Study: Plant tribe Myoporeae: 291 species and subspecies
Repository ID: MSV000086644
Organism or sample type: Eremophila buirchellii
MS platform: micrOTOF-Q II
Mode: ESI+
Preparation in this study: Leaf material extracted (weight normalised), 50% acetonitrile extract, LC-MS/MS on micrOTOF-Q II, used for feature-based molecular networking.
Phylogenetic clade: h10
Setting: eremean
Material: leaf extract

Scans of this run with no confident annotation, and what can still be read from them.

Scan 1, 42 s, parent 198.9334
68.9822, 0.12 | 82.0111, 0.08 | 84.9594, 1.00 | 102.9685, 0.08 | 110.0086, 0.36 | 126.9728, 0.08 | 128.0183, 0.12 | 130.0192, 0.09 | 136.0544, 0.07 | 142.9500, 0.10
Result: Reads as inorganic or metal-containing ion.

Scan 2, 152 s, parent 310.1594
57.0312, 0.07 | 147.0473, 0.06 | 148.0445, 0.06 | 162.0187, 0.05 | 175.0412, 0.07 | 207.0643, 0.21 <C11H11O4+ (*C(=O)C=Cc1cc(OC)c(O)c(OC)c1)> | 251.0923, 1.00 <C13H15O5+ (*CCOC(=O)C=Cc1cc(OC)c(O)c(OC)c1)> | 252.0952, 0.32
Result: Likely Sinapine, COc1cc(C=CC(=O)OCC[N+](C)(C)C)cc(OC)c1O (C16H24NO5, [M]+).
Structure candidates for C16H24NO5 [M]+, most likely first: Sinapine, COc1cc(C=CC(=O)OCC[N+](C)(C)C)cc(OC)c1O, p=90%; not listed, p=10%

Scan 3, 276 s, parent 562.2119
175.0372, 0.11 <C10H7O3+> | 176.0995, 0.10 | 194.0995, 0.45 | 207.0648, 1.00 <C11H11O4+> | 208.0670, 0.20 | 351.1106, 0.07 | 369.1215, 0.09 <C17H21O9+ (C7H15NO5 lost)> | 409.0799, 0.09 | 445.1104, 0.08 <C22H21O10+ (C2H15NO4 lost)> | 469.1204, 0.10
Result: Best ion formula, uncertain: C24H36NO14+.

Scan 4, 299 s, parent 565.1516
379.0828, 0.44 <C14H19O12+ (C12H10O2 lost)> | 397.0913, 0.51 <C21H17O8+ (C5H12O6 lost)> | 409.0944, 0.59 <C15H21O13+ (C11H8O lost)> | 427.0981, 0.84 <C22H19O9+ (C4H10O5 lost)> | 445.1098, 0.66 <C22H21O10+ (C4H8O4 lost)> | 457.1123, 0.73 <C23H21O10+ (C3H8O4 lost)> | 469.1152, 0.71 <C24H21O10+ (C2H8O4 lost)> | 511.1159, 0.94 | 529.1367, 1.00 <C26H25O12+ (2 H2O lost)> | 547.1462, 0.79 <C26H27O13+ (H2O lost)>
Result: [M+H]+ of C26H28O14; probably Isoschaftoside, O=c1cc(-c2ccc(O)cc2)oc2c(C3OC(CO)C(O)C(O)C3O)c(O)c(C3OCC(O)C(O)C3O)c(O)c12 or a near isomer. A better scan would help confirm this.
Structure candidates for C26H28O14 [M+H]+, most likely first: Isoschaftoside, O=c1cc(-c2ccc(O)cc2)oc2c(C3OC(CO)C(O)C(O)C3O)c(O)c(C3OCC(O)C(O)C3O)c(O)c12, p=25%; Schaftoside, O=c1cc(-c2ccc(O)cc2)oc2c(C3OCC(O)C(O)C3O)c(O)c(C3OC(CO)C(O)C(O)C3O)c(O)c12, p=22%; not listed, p=53%

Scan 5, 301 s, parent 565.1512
379.0805, 0.57 | 397.0928, 0.48 | 409.0913, 0.89 | 427.1025, 1.00 <C22H19O9+ (C4H10O5 lost)> | 445.1081, 0.56 <C22H21O10+ (C4H8O4 lost)> | 469.1100, 0.45 <C24H21O10+ (C2H8O4 lost)> | 499.1226, 0.40 <C25H23O11+ (CH6O3 lost)> | 511.1268, 0.64 <C26H23O11+ (3 H2O lost)> | 529.1340, 0.82 <C26H25O12+ (2 H2O lost)> | 547.1433, 0.48 <C26H27O13+ (H2O lost)>
Result: [M+H]+ of C26H28O14; probably Isoschaftoside, O=c1cc(-c2ccc(O)cc2)oc2c(C3OC(CO)C(O)C(O)C3O)c(O)c(C3OCC(O)C(O)C3O)c(O)c12 or a near isomer. A better scan would help confirm this.
Structure candidates for C26H28O14 [M+H]+, most likely first: Isoschaftoside, O=c1cc(-c2ccc(O)cc2)oc2c(C3OC(CO)C(O)C(O)C3O)c(O)c(C3OCC(O)C(O)C3O)c(O)c12, p=25%; Schaftoside, O=c1cc(-c2ccc(O)cc2)oc2c(C3OCC(O)C(O)C3O)c(O)c(C3OC(CO)C(O)C(O)C3O)c(O)c12, p=22%; not listed, p=53%

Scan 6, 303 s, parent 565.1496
379.0806, 0.49 | 409.0937, 0.80 <C15H21O13+ (C11H8O lost)> | 427.1057, 1.00 | 445.1088, 0.49 <C22H21O10+ (C4H8O4 lost)> | 457.1102, 0.42 <C23H21O10+ (C3H8O4 lost)> | 469.1162, 0.39 <C24H21O10+ (C2H8O4 lost)> | 481.1099, 0.49 <C25H21O10+ (CH8O4 lost)> | 511.1179, 0.70 <C26H23O11+ (3 H2O lost)> | 529.1312, 0.86 <C26H25O12+ (2 H2O lost)> | 547.1418, 0.67 <C26H27O13+ (H2O lost)>
Result: [M+H]+ of C26H28O14; probably Isoschaftoside, O=c1cc(-c2ccc(O)cc2)oc2c(C3OC(CO)C(O)C(O)C3O)c(O)c(C3OCC(O)C(O)C3O)c(O)c12 or a near isomer. Likely class: Flavonoids. A better scan would help confirm this.
Structure candidates for C26H28O14 [M+H]+, most likely first: Isoschaftoside, O=c1cc(-c2ccc(O)cc2)oc2c(C3OC(CO)C(O)C(O)C3O)c(O)c(C3OCC(O)C(O)C3O)c(O)c12, p=25%; Schaftoside, O=c1cc(-c2ccc(O)cc2)oc2c(C3OCC(O)C(O)C3O)c(O)c(C3OC(CO)C(O)C(O)C3O)c(O)c12, p=22%; not listed, p=53%

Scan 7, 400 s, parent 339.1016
61.0402, 0.06 | 85.0260, 0.06 | 97.0276, 0.11 <C5H5O2+> | 117.0303, 0.06 | 121.0648, 0.08 <C8H9O+> | 143.0384, 0.05 | 145.0305, 0.26 | 177.0549, 1.00 <C10H9O3+ (C6H10O5 lost)> | 178.0626, 0.07
Result: Best ion formula, uncertain: C16H19O8+.

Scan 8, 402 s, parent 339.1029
69.0414, 0.04 | 85.0292, 0.05 <C4H5O2+> | 97.0282, 0.04 <C5H5O2+> | 117.0340, 0.04 <C8H5O+> | 118.0338, 0.04 | 145.0265, 0.35 <C9H5O2+ (C7H14O6 lost)> | 146.0398, 0.05 | 149.0636, 0.06 | 177.0543, 1.00 <C10H9O3+ (C6H10O5 lost)> | 178.0584, 0.13
Result: Best ion formula, uncertain: C16H19O8+.

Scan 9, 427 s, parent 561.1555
163.0410, 0.17 | 175.0362, 0.08 | 207.0642, 1.00 <C11H11O4+> | 208.0706, 0.11 | 239.1745, 0.04 | 544.1469, 0.05
Result: Likely formula C27H28O13 ([M+H]+, ion C27H29O13+). Likely class: Organooxygen compounds. A better scan would help confirm this.
Structure candidates for C27H28O13 [M+H]+, most likely first: 5-O-caffeoyl-4-O-sinapoylquinic acid, COc1cc(C=CC(=O)OC2C(O)CC(O)(C(=O)O)CC2OC(=O)C=Cc2ccc(O)c(O)c2)cc(OC)c1O, p=17%; COc1cc(C=CC(=O)OC2(C(=O)O)CC(O)C(O)C(OC(=O)C=Cc3ccc(O)c(O)c3)C2)cc(OC)c1O, p=10%; COc1cc(C=CC(=O)OC2CC(O)(C(=O)O)CC(O)C2OC(=O)C=Cc2ccc(O)c(O)c2)cc(OC)c1O (in silico), p=9%; COc1cc(C=CC(=O)OC2CC(O)(C(=O)O)CC(OC(=O)C=Cc3ccc(O)c(O)c3)C2O)cc(OC)c1O (in silico), p=4%; not listed, p=60%

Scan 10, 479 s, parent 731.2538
207.0649, 1.00 <C11H11O4+> | 208.0713, 0.18 | 369.1211, 0.14 <C17H21O9+> | 427.1064, 0.73 | 445.1105, 0.18 <C22H21O10+> | 677.2195, 0.18 <C36H37O13+ (3 H2O lost)> | 695.2324, 0.35 <C36H39O14+ (2 H2O lost)> | 696.2465, 0.18 | 713.2415, 0.23 <C36H41O15+ (H2O lost)> | 731.2526, 0.78 <C36H43O16+ (precursor)>
Result: Best ion formula, uncertain: C36H43O16+.

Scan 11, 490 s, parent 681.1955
175.0386, 0.08 <C10H7O3+> | 207.0669, 1.00 <C11H11O4+> | 208.0687, 0.14 | 311.1140, 0.06 <C15H19O7+> | 311.1622, 0.07 <C20H23O3+> | 351.1121, 0.19 <C10H23O13+> | 383.0928, 0.17 <C17H19O10+> | 435.0805, 0.12 <C16H19O14+> | 457.1307, 0.06 <C20H25O12+> | 527.1342, 0.14 <C23H27O14+ (C8H10O3 lost)>
Result: Best ion formula, uncertain: C31H37O17+. A better scan would help confirm this.

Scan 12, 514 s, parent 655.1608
134.0542, 0.04 | 177.0550, 1.00 <C10H9O3+> | 178.0591, 0.09 | 207.0597, 0.18 | 317.0627, 0.15 | 317.1028, 0.14 <C17H17O6+> | 318.0741, 0.05 | 321.0996, 0.08 | 339.1125, 0.16 <C27H15+> | 340.1078, 0.05
Result: Tentatively isorhamnetin 3-O-(6"-O-feruloyl)-glucoside, COc1cc(C=CC(=O)OCC2OC(Oc3c(-c4ccc(O)c(OC)c4)oc4cc(O)cc(O)c4c3=O)C(O)C(O)C2O)ccc1O or a related isomer (C32H30O15, [M+H]+). Likely class: Flavonoids. A better scan would help confirm this.
Structure candidates for C32H30O15 [M+H]+, most likely first: isorhamnetin 3-O-(6"-O-feruloyl)-glucoside, COc1cc(C=CC(=O)OCC2OC(Oc3c(-c4ccc(O)c(OC)c4)oc4cc(O)cc(O)c4c3=O)C(O)C(O)C2O)ccc1O, p=19%; COc1cc(O)c2c(=O)c(OC3OC(COC(=O)C=Cc4ccc(O)c(OC)c4)C(O)C(O)C3O)c(-c3ccc(O)c(O)c3)oc2c1 (in silico), p=3%; not listed, p=78%

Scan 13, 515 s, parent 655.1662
177.0533, 1.00 <C10H9O3+> | 178.0569, 0.15 | 207.0638, 0.05 <C11H11O4+> | 317.0690, 0.16 | 318.0630, 0.07 | 321.0952, 0.14 <C16H17O7+> | 339.1044, 0.21 | 340.0678, 0.04 | 396.6552, 0.05 | 592.1726, 0.04
Result: Tentatively isorhamnetin 3-O-(6"-O-feruloyl)-glucoside, COc1cc(C=CC(=O)OCC2OC(Oc3c(-c4ccc(O)c(OC)c4)oc4cc(O)cc(O)c4c3=O)C(O)C(O)C2O)ccc1O or a related isomer (C32H30O15, [M+H]+).
Structure candidates for C32H30O15 [M+H]+, most likely first: isorhamnetin 3-O-(6"-O-feruloyl)-glucoside, COc1cc(C=CC(=O)OCC2OC(Oc3c(-c4ccc(O)c(OC)c4)oc4cc(O)cc(O)c4c3=O)C(O)C(O)C2O)ccc1O, p=21%; COc1cc(O)c2c(=O)c(OC3OC(COC(=O)C=Cc4ccc(O)c(OC)c4)C(O)C(O)C3O)c(-c3ccc(O)c(O)c3)oc2c1 (in silico), p=3%; not listed, p=76%

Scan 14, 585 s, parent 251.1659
83.0492, 0.32 <C5H7O+ (C10H16O2 lost)> | 85.0654, 0.09 <C5H9O+ (C10H14O2 lost)> | 95.0130, 1.00 <C5H3O2+ (C10H20O lost)> | 96.0163, 0.11 | 119.0863, 0.17 <C9H11+ (C6H12O3 lost)> | 121.1020, 0.09 | 129.0707, 0.08 | 147.0798, 0.45 | 148.0839, 0.10 | 175.0719, 0.07
Result: Tentatively Myoporone, CC(C)CC(=O)CC(C)CCC(=O)c1ccoc1 or a related isomer (C15H22O3, [M+H]+).
Structure candidates for C15H22O3 [M+H]+, most likely first: Myoporone, CC(C)CC(=O)CC(C)CCC(=O)c1ccoc1, p=30%; 1-(furan-3-yl)-5-hydroxy-4,8-dimethylnon-7-en-1-one, CC(C)=CCC(O)C(C)CCC(=O)c1ccoc1, p=7%; CC(C)CC(=O)C1C(C)CCC1(O)c1ccoc1, p=5%; CC(C)CC1(O)CC(C)CC1C(=O)c1ccoc1, p=5%; not listed, p=53%

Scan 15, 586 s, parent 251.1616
79.0543, 0.07 <C6H7+ (C9H16O3 lost)> | 81.0689, 0.07 <C6H9+ (C9H14O3 lost)> | 83.0498, 0.36 <C5H7O+ (C10H16O2 lost)> | 85.0642, 0.11 <C5H9O+ (C10H14O2 lost)> | 95.0130, 1.00 <C5H3O2+ (C10H20O lost)> | 119.0830, 0.13 | 121.1001, 0.07 | 129.0728, 0.08 | 147.0806, 0.44 | 148.0833, 0.07
Result: Tentatively Myoporone, CC(C)CC(=O)CC(C)CCC(=O)c1ccoc1 or a related isomer (C15H22O3, [M+H]+).
Structure candidates for C15H22O3 [M+H]+, most likely first: Myoporone, CC(C)CC(=O)CC(C)CCC(=O)c1ccoc1, p=30%; 1-(furan-3-yl)-5-hydroxy-4,8-dimethylnon-7-en-1-one, CC(C)=CCC(O)C(C)CCC(=O)c1ccoc1, p=7%; CC(C)CC(=O)C1C(C)CCC1(O)c1ccoc1, p=5%; CC(C)CC1(O)CC(C)CC1C(=O)c1ccoc1, p=5%; not listed, p=53%

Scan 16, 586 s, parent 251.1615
81.0711, 0.07 <C6H9+ (C9H14O3 lost)> | 83.0490, 0.39 <C5H7O+ (C10H16O2 lost)> | 85.0642, 0.10 <C5H9O+ (C10H14O2 lost)> | 95.0124, 1.00 <C5H3O2+ (C10H20O lost)> | 96.0183, 0.14 | 119.0863, 0.14 <C9H11+ (C6H12O3 lost)> | 121.1028, 0.12 | 129.0686, 0.08 | 147.0809, 0.47 | 148.0821, 0.15
Result: Likely formula C15H22O3 ([M+H]+, ion C15H23O3+). A better scan would help confirm this.
Structure candidates for C15H22O3 [M+H]+, most likely first: Myoporone, CC(C)CC(=O)CC(C)CCC(=O)c1ccoc1, p=44%; 1-(furan-3-yl)-5-hydroxy-4,8-dimethylnon-7-en-1-one, CC(C)=CCC(O)C(C)CCC(=O)c1ccoc1, p=6%; CC(C)CC(=O)C1C(C)CCC1(O)c1ccoc1, p=5%; CC(C)CC1(O)CC(C)CC1C(=O)c1ccoc1, p=4%; not listed, p=41%

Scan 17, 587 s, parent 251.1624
83.0495, 0.31 <C5H7O+ (C10H16O2 lost)> | 85.0649, 0.14 <C5H9O+ (C10H14O2 lost)> | 91.0538, 0.11 <C7H7+ (C8H16O3 lost)> | 95.0138, 1.00 <C5H3O2+ (C10H20O lost)> | 96.0149, 0.11 | 119.0862, 0.14 <C9H11+ (C6H12O3 lost)> | 121.1019, 0.09 | 129.0700, 0.13 | 147.0798, 0.48 | 148.0870, 0.10
Result: Likely formula C15H22O3 ([M+H]+, ion C15H23O3+). A better scan would help confirm this.
Structure candidates for C15H22O3 [M+H]+, most likely first: Myoporone, CC(C)CC(=O)CC(C)CCC(=O)c1ccoc1, p=44%; 1-(furan-3-yl)-5-hydroxy-4,8-dimethylnon-7-en-1-one, CC(C)=CCC(O)C(C)CCC(=O)c1ccoc1, p=6%; CC(C)CC(=O)C1C(C)CCC1(O)c1ccoc1, p=5%; CC(C)CC1(O)CC(C)CC1C(=O)c1ccoc1, p=4%; not listed, p=41%

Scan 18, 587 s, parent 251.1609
79.0539, 0.10 <C6H7+ (C9H16O3 lost)> | 81.0682, 0.11 <C6H9+ (C9H14O3 lost)> | 83.0492, 0.40 <C5H7O+ (C10H16O2 lost)> | 85.0647, 0.16 <C5H9O+ (C10H14O2 lost)> | 95.0134, 1.00 <C5H3O2+ (C10H20O lost)> | 119.0854, 0.13 <C9H11+ (C6H12O3 lost)> | 121.1010, 0.10 | 129.0676, 0.15 | 147.0788, 0.39 | 148.0860, 0.10
Result: Likely formula C15H22O3 ([M+H]+, ion C15H23O3+). A better scan would help confirm this.
Structure candidates for C15H22O3 [M+H]+, most likely first: Myoporone, CC(C)CC(=O)CC(C)CCC(=O)c1ccoc1, p=44%; 1-(furan-3-yl)-5-hydroxy-4,8-dimethylnon-7-en-1-one, CC(C)=CCC(O)C(C)CCC(=O)c1ccoc1, p=6%; CC(C)CC(=O)C1C(C)CCC1(O)c1ccoc1, p=5%; CC(C)CC1(O)CC(C)CC1C(=O)c1ccoc1, p=4%; not listed, p=41%

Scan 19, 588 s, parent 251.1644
81.0695, 0.07 <C6H9+ (C9H14O3 lost)> | 83.0511, 0.27 | 85.0645, 0.21 <C5H9O+ (C10H14O2 lost)> | 95.0126, 1.00 <C5H3O2+ (C10H20O lost)> | 96.0149, 0.08 | 105.0717, 0.07 <C8H9+ (C7H14O3 lost)> | 119.0879, 0.12 | 121.0990, 0.16 | 147.0802, 0.54 | 148.0830, 0.11
Result: Tentatively Myoporone, CC(C)CC(=O)CC(C)CCC(=O)c1ccoc1 or a related isomer (C15H22O3, [M+H]+).
Structure candidates for C15H22O3 [M+H]+, most likely first: Myoporone, CC(C)CC(=O)CC(C)CCC(=O)c1ccoc1, p=30%; 1-(furan-3-yl)-5-hydroxy-4,8-dimethylnon-7-en-1-one, CC(C)=CCC(O)C(C)CCC(=O)c1ccoc1, p=7%; CC(C)CC(=O)C1C(C)CCC1(O)c1ccoc1, p=5%; CC(C)CC1(O)CC(C)CC1C(=O)c1ccoc1, p=5%; not listed, p=53%

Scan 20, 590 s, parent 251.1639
81.0685, 0.17 <C6H9+ (C9H14O3 lost)> | 83.0493, 0.31 <C5H7O+ (C10H16O2 lost)> | 85.0633, 0.36 <C5H9O+ (C10H14O2 lost)> | 91.0533, 0.13 <C7H7+ (C8H16O3 lost)> | 95.0127, 1.00 <C5H3O2+ (C10H20O lost)> | 96.0144, 0.14 | 119.0854, 0.18 <C9H11+ (C6H12O3 lost)> | 121.1024, 0.18 | 129.0692, 0.18 | 147.0791, 0.42
Result: Tentatively Myoporone, CC(C)CC(=O)CC(C)CCC(=O)c1ccoc1 or a related isomer (C15H22O3, [M+H]+).
Structure candidates for C15H22O3 [M+H]+, most likely first: Myoporone, CC(C)CC(=O)CC(C)CCC(=O)c1ccoc1, p=29%; 1-(furan-3-yl)-5-hydroxy-4,8-dimethylnon-7-en-1-one, CC(C)=CCC(O)C(C)CCC(=O)c1ccoc1, p=7%; CC(C)CC(=O)C1C(C)CCC1(O)c1ccoc1, p=5%; CC(C)CC1(O)CC(C)CC1C(=O)c1ccoc1, p=5%; not listed, p=54%

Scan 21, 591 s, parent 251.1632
79.0554, 0.15 <C6H7+ (C9H16O3 lost)> | 81.0701, 0.19 <C6H9+ (C9H14O3 lost)> | 83.0496, 0.38 <C5H7O+ (C10H16O2 lost)> | 85.0630, 0.43 <C5H9O+ (C10H14O2 lost)> | 95.0134, 1.00 <C5H3O2+ (C10H20O lost)> | 96.0172, 0.10 | 119.0836, 0.26 <C9H11+ (C6H12O3 lost)> | 121.1039, 0.15 | 129.0687, 0.13 | 147.0821, 0.45
Result: Tentatively Myoporone, CC(C)CC(=O)CC(C)CCC(=O)c1ccoc1 or a related isomer (C15H22O3, [M+H]+).
Structure candidates for C15H22O3 [M+H]+, most likely first: Myoporone, CC(C)CC(=O)CC(C)CCC(=O)c1ccoc1, p=29%; 1-(furan-3-yl)-5-hydroxy-4,8-dimethylnon-7-en-1-one, CC(C)=CCC(O)C(C)CCC(=O)c1ccoc1, p=7%; CC(C)CC(=O)C1C(C)CCC1(O)c1ccoc1, p=5%; CC(C)CC1(O)CC(C)CC1C(=O)c1ccoc1, p=5%; not listed, p=54%

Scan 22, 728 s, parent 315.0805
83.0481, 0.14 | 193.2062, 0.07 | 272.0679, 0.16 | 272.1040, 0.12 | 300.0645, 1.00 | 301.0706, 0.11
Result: Reads as metal adduct ion.

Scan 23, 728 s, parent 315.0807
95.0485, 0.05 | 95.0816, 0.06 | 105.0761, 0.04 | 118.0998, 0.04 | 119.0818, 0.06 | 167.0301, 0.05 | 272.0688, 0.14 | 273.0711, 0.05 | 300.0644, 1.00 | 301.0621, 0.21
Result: Reads as metal adduct ion.

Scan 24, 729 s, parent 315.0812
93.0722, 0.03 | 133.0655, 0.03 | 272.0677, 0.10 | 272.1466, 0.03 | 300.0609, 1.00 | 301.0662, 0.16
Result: Reads as metal adduct ion.

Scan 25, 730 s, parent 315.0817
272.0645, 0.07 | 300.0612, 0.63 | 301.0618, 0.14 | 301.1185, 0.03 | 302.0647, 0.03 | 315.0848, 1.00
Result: Reads as metal adduct ion.

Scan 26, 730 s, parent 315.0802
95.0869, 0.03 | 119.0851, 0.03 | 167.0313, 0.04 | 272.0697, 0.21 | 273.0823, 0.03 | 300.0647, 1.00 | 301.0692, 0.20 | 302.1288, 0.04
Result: Reads as metal adduct ion.

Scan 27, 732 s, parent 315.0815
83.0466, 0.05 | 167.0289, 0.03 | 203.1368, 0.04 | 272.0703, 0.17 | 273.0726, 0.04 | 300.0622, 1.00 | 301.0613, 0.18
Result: Reads as metal adduct ion.

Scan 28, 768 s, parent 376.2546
209.1311, 0.53 | 210.1236, 0.26 <C10H16N3O2+ (C11H18O lost)> | 218.1322, 0.22 | 275.1765, 0.29 <C16H23N2O2+ (C5H11NO lost)> | 292.2038, 0.68 | 293.1805, 0.80 | 294.1859, 0.24 | 294.2350, 0.25 | 302.1904, 1.00 | 358.2608, 0.33
Result: Tentatively CC(C)(C)C(=O)Nc1cc(NC(=O)C(C)(C)C)cc(NC(=O)C(C)(C)C)c1 (C21H33N3O3, [M+H]+). A better scan would help confirm this.
Structure candidates for C21H33N3O3 [M+H]+, most likely first: CC(C)(C)C(=O)Nc1cc(NC(=O)C(C)(C)C)cc(NC(=O)C(C)(C)C)c1, p=66%; not listed, p=34%

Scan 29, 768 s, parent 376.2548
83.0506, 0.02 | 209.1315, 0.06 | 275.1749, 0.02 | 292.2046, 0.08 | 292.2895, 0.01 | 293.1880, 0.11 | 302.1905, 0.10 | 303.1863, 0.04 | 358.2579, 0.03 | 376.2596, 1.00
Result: Best ion formula, uncertain: C21H34N3O3+. A better scan would help confirm this.

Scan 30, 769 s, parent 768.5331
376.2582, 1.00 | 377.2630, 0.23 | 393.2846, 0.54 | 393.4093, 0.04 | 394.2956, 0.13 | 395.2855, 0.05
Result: Best ion formula, uncertain: C42H70N7O6+. Another ion of the same compound would help confirm this.
